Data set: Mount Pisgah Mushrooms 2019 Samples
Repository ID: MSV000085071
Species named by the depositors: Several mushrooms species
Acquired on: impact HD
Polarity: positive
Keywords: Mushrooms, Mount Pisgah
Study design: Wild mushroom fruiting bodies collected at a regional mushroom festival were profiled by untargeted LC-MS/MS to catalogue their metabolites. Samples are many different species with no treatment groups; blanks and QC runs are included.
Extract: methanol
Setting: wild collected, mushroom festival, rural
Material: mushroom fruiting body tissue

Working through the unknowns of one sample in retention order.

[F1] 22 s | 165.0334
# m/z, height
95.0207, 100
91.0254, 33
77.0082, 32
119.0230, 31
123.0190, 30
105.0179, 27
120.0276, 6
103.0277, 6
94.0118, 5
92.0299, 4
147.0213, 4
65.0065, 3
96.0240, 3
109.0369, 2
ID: No annotation.

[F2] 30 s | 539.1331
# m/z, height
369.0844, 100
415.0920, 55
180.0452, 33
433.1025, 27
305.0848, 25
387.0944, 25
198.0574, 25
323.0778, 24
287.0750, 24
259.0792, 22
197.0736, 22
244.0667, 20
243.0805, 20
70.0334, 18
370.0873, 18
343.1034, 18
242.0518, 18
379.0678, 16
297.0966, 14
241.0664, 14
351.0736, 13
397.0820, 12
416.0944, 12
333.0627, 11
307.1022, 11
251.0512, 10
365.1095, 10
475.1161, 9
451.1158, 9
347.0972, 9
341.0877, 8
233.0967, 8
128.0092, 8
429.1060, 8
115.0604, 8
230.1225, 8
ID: Best ion formula, uncertain: C22H22F3N6O5S+.
Peak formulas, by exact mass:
- m/z 475.1161 C21H18F3N6O2S+

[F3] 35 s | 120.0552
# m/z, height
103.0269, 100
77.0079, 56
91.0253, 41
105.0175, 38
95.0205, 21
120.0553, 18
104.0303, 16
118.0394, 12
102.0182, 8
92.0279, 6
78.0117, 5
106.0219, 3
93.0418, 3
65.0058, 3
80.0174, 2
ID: Low-mass fragments fit 118.0394 C6H4N3+.
